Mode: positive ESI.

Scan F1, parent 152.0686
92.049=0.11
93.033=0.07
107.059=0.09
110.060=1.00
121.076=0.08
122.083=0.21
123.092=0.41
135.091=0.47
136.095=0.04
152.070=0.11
C8H10NO2+; most likely C8H9NO2 as [M+H]+. No structure assigned. This scan alone may not settle the call. Estimated probability 0.77. Retention time: 67 s.
Candidates for C8H9NO2 [M+H]+, with the chance of each: 4-(Aminomethyl)benzoic acid, NCc1ccc(C(=O)O)cc1 (8%) | 2-(4-aminooxyphenyl)acetaldehyde, NOc1ccc(CC=O)cc1 (3%) | none of these (89%)
Peak formulas, by exact mass: 92.049 = C6H6N+ | 93.033 = C6H5O+ | 110.060 = C6H8NO+ | 152.070 = precursor

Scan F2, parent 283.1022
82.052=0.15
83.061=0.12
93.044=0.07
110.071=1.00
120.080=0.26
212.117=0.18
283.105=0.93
Likely cyclo(tyrosyl-prolyl), O=C1NC(Cc2ccc(O)cc2)C(=O)N2CCCC12 or a close isomer (C14H16N2O3, [M+Na]+). Class: Carboxylic acids and derivatives. Another ion of the same compound would help confirm this. Estimated probability 0.77. Retention time: 66 s.
Peak formulas, by exact mass: 83.061 = C4H7N2+ | 93.044 = C5H5N2+ | 120.080 = C8H10N+ | 283.105 = precursor

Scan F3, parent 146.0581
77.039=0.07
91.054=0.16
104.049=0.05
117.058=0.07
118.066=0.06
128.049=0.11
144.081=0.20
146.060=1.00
Ion formula C9H8NO+; adduct and structure open. Estimated probability 0.92. Retention time: 73 s.
Peak formulas, by exact mass: 77.039 = C6H5+ | 91.054 = C7H7+ | 104.049 = C7H6N+ | 128.049 = C9H6N+ | 146.060 = precursor

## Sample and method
Organism: Burkholderia
Instrument: impact
Preparation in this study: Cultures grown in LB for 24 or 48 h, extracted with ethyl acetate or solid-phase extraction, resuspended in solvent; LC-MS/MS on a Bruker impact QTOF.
Run details: medium: LB; time: 48 h; extract: ethyl acetate
Study: Burkholderia trimethoprim LB
